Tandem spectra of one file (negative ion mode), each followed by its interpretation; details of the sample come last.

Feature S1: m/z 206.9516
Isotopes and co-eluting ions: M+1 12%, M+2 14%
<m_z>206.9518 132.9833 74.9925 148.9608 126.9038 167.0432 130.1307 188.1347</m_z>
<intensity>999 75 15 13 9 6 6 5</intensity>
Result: Likely inorganic or metal-containing ion. A better scan would help confirm this. Estimated probability 0.78. tR 11.7 min. CE 35.

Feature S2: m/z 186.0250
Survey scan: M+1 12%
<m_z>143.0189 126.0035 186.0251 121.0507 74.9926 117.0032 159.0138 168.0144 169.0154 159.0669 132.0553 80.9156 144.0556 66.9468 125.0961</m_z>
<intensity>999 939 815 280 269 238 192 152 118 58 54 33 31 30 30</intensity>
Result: Precursor loses HCN to 159.0138, HNCO to 143.0189, C2H4O2 to 126.0035. No confident formula. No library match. tR 11.8 min. CE 35.

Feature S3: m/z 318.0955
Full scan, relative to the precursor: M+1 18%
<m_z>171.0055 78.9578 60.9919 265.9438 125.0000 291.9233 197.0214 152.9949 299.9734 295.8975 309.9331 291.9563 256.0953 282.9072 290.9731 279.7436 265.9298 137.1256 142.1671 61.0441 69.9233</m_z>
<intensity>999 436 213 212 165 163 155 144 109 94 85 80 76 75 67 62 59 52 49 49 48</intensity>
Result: Ranked ion formulas (unconfirmed): C9H21NO9P-, score 0.14. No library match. tR 11.7 min. CE 35.

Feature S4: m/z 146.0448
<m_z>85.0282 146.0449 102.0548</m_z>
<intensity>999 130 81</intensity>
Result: Likely formula C5H9NO4 ([M-H]-, ion C5H8NO4-). Estimated probability 0.88. tR 11.7 min. CE 35.
Chance of each structure for C5H9NO4 [M-H]-: 3-Aminopentanedioic acid, NC(CC(=O)O)CC(=O)O, p=0.11; threo-beta-Methylaspartic acid, CC(C(=O)O)C(N)C(=O)O, p=0.05; something else, p=0.84
Assigned peaks: 146.0449 = C5H8NO4- (precursor); 102.0548 = C4H8NO2- loss of CO2; 85.0282 = C4H5O2- loss of CH3NO2

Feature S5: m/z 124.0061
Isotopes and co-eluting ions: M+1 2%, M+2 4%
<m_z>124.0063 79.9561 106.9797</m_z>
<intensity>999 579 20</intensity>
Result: Likely inorganic or metal-containing ion. Estimated probability 0.80. tR 11.5 min. CE 35.

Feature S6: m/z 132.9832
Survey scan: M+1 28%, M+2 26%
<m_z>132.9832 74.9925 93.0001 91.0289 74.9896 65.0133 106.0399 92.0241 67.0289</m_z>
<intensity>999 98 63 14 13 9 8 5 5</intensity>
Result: No confident formula. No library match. tR 11.5 min. CE 35.

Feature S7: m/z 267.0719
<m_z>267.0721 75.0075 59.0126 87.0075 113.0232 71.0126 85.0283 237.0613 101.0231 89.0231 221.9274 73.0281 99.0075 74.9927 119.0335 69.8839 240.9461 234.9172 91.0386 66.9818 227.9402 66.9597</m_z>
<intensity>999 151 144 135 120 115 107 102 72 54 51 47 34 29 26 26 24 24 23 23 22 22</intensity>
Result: Precursor loses C6H8O6 to 91.0386, C6H12O6 to 87.0075. Ranked ion formulas (unconfirmed): C9H15O9-, score 0.77; C10H19O4S2-, score 0.11. Top candidate: [M-H]- of C9H16O9. Under C9H15O9-: fragment formulas: 119.0335 C4H7O4-, 113.0232 C5H5O3-, 101.0231 C4H5O3-, 99.0075 C4H3O3-, 91.0386 C3H7O3-, 89.0231 C3H5O3-, 87.0075 C3H3O3-, 85.0283 C4H5O2-, 75.0075 C2H3O3-, 73.0281 C3H5O2-, 71.0126 C3H3O2-, 59.0126 C2H3O2-. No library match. tR 11.7 min. CE 35.

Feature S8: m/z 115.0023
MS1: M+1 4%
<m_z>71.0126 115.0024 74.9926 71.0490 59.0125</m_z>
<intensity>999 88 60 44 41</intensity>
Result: Precursor loses CO2 to 71.0126. Fragments with one fitting formula: 71.0126 C3H3O2-. No confident formula. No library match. tR 11.5 min. CE 35.

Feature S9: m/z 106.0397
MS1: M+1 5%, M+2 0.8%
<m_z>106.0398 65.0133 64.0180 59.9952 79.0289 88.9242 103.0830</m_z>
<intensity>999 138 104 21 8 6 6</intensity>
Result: Fragments with one fitting formula: 79.0289 C4H3N2-, 64.0180 C4H2N-. No confident formula. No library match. tR 11.7 min. CE 35.

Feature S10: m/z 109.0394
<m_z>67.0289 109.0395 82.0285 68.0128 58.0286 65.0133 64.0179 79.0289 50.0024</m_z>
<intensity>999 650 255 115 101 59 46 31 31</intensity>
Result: Precursor loses HCN to 82.0285, C2H2O to 67.0289. Fragments with one fitting formula: 82.0285 C4H4NO-, 68.0128 C3H2NO-, 67.0289 C3H3N2-. No confident formula. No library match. tR 11.7 min. CE 35.

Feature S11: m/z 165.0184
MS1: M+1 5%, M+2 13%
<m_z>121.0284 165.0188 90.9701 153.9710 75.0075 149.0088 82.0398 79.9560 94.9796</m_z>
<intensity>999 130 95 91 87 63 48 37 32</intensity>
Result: Precursor loses CO2 to 121.0284. Ranked ion formulas (unconfirmed): C8H5O4-, score 0.93. Top candidate: [M-H]- of C8H6O4. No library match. tR 11.5 min. CE 35.

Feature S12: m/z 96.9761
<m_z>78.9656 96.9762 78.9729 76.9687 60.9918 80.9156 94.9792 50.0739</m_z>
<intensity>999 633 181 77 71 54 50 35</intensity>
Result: Likely inorganic or metal-containing ion. Estimated probability 0.80. The spectrum may be mixed. tR 11.7 min. CE 35.

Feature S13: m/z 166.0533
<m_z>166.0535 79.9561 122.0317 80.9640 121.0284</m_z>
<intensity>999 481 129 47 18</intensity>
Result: Ranked ion formulas (unconfirmed): C5H12NO3S-, score 0.31. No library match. tR 11.6 min. CE 35.

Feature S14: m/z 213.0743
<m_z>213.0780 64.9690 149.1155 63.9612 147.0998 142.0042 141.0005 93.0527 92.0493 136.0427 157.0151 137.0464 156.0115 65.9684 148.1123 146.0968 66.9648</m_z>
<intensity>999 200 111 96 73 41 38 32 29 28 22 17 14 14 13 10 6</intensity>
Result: Fragments with one fitting formula: 92.0493 C6H6N-. No confident formula. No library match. The spectrum may be mixed. tR 11.7 min. CE 35.

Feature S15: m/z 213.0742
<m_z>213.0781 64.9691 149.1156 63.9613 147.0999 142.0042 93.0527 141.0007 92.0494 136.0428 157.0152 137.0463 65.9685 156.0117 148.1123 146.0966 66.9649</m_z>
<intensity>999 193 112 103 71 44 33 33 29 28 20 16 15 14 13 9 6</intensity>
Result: Fragments with one fitting formula: 92.0494 C6H6N-. No confident formula. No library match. The spectrum may be mixed. tR 11.5 min. CE 35.

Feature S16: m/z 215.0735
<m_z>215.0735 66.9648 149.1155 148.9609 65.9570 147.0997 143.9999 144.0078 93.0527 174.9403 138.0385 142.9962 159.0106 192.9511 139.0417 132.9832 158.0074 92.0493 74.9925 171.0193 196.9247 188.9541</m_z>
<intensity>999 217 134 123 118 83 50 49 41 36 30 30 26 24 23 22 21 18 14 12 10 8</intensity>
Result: Precursor loses C4H8 to 159.0106. No confident formula. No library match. tR 11.7 min. CE 35.

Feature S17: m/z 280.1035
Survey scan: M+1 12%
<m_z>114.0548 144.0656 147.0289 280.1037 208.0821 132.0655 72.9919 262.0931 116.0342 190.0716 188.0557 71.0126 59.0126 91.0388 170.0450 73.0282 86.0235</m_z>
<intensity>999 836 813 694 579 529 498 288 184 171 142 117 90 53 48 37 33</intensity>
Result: Fragments with one fitting formula: 144.0656 C6H10NO3-, 132.0655 C5H10NO3-, 116.0342 C4H6NO3-, 114.0548 C5H8NO2-, 91.0388 C3H7O3-, 72.9919 C2HO3-, 71.0126 C3H3O2-, 59.0126 C2H3O2-. No confident formula. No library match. tR 11.4 min. CE 35.

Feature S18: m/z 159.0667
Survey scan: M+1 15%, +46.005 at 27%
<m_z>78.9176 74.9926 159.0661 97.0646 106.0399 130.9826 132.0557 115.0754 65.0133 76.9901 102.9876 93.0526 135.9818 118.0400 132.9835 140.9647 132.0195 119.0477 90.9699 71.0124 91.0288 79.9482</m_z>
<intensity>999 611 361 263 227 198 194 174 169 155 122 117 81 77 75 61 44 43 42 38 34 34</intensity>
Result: Ion formula probably C7H11O4-. A better scan would help confirm this. Much of the strong signal is not assigned to this ion. tR 11.6 min. CE 35.

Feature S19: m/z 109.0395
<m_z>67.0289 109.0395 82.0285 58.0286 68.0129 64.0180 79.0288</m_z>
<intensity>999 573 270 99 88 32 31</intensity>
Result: Precursor loses HCN to 82.0285, C2H2O to 67.0289. Fragments with one fitting formula: 82.0285 C4H4NO-, 68.0129 C3H2NO-, 67.0289 C3H3N2-. No confident formula. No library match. tR 11.5 min. CE 35.

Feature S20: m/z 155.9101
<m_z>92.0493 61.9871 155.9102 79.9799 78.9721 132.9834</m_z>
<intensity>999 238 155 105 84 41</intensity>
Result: Likely inorganic or metal-containing ion. Estimated probability 0.80. The spectrum may be mixed. tR 11.4 min. CE 35.

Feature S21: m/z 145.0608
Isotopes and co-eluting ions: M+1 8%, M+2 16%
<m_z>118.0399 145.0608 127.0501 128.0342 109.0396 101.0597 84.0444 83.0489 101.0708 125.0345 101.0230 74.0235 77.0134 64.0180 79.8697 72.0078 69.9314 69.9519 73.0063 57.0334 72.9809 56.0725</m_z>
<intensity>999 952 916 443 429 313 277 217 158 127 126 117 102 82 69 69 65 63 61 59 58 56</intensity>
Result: Precursor loses NH3 to 128.0342, H2O to 127.0501, 2 H2O to 109.0396, CO2 to 101.0708. Fragments with one fitting formula: 128.0342 C5H6NO3-, 101.0708 C4H9N2O-, 101.0230 C4H5O3-, 84.0444 C4H6NO-, 74.0235 C2H4NO2-, 72.0078 C2H2NO2-, 57.0334 C3H5O-. No confident formula. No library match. tR 11.5 min. CE 35.

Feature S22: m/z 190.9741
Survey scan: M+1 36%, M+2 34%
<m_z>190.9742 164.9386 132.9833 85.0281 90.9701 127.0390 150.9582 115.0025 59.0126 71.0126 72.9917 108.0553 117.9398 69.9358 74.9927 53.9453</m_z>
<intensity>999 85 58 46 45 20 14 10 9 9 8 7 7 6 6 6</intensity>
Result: Likely inorganic or metal-containing ion. Estimated probability 0.80. tR 11.4 min. CE 35.

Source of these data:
Mass spectrometer: Q Exactive
Method: HILIC negative mode DDA
Time: 96 hours
Dose: 90 nM
Material: marine particulate matter on filter
Treatment: 13C7,15N-labelled homarine
Latitude and longitude as deposited: 48.15 N, 123.01 W
Setting: Puget Sound seawater, 8 m depth, summer
Data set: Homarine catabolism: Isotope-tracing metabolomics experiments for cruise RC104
